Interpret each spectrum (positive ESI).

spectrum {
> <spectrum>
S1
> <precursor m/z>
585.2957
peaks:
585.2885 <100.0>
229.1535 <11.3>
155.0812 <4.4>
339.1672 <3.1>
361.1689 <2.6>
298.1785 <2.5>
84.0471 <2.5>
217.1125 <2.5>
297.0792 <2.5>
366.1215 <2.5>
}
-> Best ion formula, uncertain: C24H50KO13+. Another ion of the same compound would help confirm this. Retention 3.5 min.

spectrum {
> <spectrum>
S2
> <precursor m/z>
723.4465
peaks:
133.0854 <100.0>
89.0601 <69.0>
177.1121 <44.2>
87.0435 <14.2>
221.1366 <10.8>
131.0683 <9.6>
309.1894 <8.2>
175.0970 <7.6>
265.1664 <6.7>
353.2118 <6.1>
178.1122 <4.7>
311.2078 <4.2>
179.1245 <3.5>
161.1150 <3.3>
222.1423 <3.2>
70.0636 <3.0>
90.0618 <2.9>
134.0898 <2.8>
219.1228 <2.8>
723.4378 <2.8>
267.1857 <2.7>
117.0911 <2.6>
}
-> [M+H]+ of C32H66O17; best candidate, uncertain: HO-PEG16-OH, OCCOCCOCCOCCOCCOCCOCCOCCOCCOCCOCCOCCOCCOCCOCCOCCO. Class: Organooxygen compounds. (p = 0.69). Retention 3.8 min.
Assigned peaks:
  87.0435 C4H7O2+
  89.0601 C4H9O2+
  131.0683 C6H11O3+
  133.0854 C6H13O3+
  175.0970 C8H15O4+
  177.1121 C8H17O4+
  221.1366 C10H21O5+
  309.1894 C14H29O7+
  311.2078 C14H31O7+
  723.4378 C32H67O17+ precursor
Possible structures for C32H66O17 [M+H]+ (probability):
  HO-PEG16-OH, OCCOCCOCCOCCOCCOCCOCCOCCOCCOCCOCCOCCOCCOCCOCCOCCO 0.69
  something else 0.31

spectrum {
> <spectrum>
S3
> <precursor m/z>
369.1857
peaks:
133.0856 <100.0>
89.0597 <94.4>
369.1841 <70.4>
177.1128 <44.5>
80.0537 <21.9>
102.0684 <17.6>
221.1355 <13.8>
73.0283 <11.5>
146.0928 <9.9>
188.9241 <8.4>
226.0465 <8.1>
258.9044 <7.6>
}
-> Likely formula C14H28N2O9 ([M+H]+, ion C14H29N2O9+). Class: Carboxylic acids and derivatives. (p = 0.76). Retention 3.8 min.
Assigned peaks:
  73.0283 C3H5O2+
  89.0597 C4H9O2+
  133.0856 C6H13O3+
  177.1128 C8H17O4+
  221.1355 C10H21O5+
  369.1841 C14H29N2O9+ precursor
Possible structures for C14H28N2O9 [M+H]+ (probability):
  NC(=O)NC(=O)OCCOCCOCCOCCOCCOCCO (in silico) 0.21
  something else 0.79

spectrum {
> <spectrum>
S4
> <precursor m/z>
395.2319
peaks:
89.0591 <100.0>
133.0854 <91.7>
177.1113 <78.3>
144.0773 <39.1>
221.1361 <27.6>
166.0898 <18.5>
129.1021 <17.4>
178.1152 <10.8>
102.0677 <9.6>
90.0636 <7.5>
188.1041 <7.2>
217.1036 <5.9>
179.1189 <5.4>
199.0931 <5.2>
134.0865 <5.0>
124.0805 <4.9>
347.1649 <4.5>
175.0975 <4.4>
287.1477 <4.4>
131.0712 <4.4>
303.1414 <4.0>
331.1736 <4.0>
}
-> Likely magnesium adduct ion: MgC18H33N3O5+. (p = 0.52). Retention 3.8 min.

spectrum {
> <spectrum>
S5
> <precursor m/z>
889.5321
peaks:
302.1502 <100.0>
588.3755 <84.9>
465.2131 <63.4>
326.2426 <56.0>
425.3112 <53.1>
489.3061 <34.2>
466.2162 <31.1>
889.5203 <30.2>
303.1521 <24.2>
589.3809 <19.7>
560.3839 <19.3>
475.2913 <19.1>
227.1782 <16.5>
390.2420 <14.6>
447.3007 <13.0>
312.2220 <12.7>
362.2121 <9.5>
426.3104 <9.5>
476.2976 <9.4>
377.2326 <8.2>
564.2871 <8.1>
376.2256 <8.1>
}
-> Tentatively CC(C)CC(N)C(=O)NC(CC(C)C)C(=O)NC(C(=O)NC(C(=O)NC(Cc1ccc(O)cc1)C(=O)N1CCCC1C(=O)NC(Cc1c[nH]c2ccccc12)C(=O)O)C(C)C)C(C)C or a related isomer (C47H68N8O9, [M+H]+). Class: Polypeptides. (p = 0.65). Retention 4.7 min.
Assigned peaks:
  227.1782 C17H23+
  312.2220 C11H30N5O5+
  889.5203 C47H69N8O9+ precursor
Possible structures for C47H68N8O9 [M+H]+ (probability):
  CC(C)CC(N)C(=O)NC(CC(C)C)C(=O)NC(C(=O)NC(C(=O)NC(Cc1ccc(O)cc1)C(=O)N1CCCC1C(=O)NC(Cc1c[nH]c2ccccc12)C(=O)O)C(C)C)C(C)C 0.65
  something else 0.35

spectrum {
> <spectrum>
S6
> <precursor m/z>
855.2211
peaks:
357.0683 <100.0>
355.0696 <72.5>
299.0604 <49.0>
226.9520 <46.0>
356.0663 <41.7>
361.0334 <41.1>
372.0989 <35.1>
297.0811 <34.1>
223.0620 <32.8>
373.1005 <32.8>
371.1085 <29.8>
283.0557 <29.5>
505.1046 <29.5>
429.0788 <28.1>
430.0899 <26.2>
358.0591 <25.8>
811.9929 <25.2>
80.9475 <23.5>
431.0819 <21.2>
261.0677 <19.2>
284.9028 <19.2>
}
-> Reads as siloxane background ion. A better scan would help confirm this. (p = 0.91). Retention 11.4 min.

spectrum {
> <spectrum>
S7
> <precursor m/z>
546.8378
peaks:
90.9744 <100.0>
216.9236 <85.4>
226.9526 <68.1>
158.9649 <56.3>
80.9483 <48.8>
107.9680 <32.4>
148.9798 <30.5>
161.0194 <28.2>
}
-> Reads as inorganic or metal-containing ion. (p = 0.80). Retention 12.7 min.

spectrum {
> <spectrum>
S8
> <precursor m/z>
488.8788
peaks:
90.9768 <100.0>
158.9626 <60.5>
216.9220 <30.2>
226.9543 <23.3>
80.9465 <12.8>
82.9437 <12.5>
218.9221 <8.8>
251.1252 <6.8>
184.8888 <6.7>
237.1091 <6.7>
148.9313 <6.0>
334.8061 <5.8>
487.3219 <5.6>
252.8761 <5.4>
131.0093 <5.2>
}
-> Reads as inorganic or metal-containing ion. (p = 0.80). Retention 13.1 min.

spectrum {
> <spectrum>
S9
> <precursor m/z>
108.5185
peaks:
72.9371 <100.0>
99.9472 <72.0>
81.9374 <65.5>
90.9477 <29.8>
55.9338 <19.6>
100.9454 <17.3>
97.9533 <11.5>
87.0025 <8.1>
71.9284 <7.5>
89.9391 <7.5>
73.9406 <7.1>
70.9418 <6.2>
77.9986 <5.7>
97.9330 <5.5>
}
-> Reads as inorganic or metal-containing ion. (p = 0.80). Retention 13.6 min.

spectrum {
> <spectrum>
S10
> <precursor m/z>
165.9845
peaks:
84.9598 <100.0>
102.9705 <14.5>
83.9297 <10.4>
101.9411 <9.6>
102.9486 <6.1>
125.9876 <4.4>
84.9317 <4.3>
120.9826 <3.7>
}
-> Reads as inorganic or metal-containing ion. (p = 0.80). Retention 13.7 min.

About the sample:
Source: Homo sapiens
Instrument: maXis
Preparation in this study: Fecal extracts analysed by C18 reversed-phase UHPLC coupled to a high-resolution Q-Exactive mass spectrometer.
Clinical group: inflammatory bowel disease
Material: feces
Title: IBD Severity Part 2 Human Samples
Tags: Human, IBD, Fecal, Serum
Accession: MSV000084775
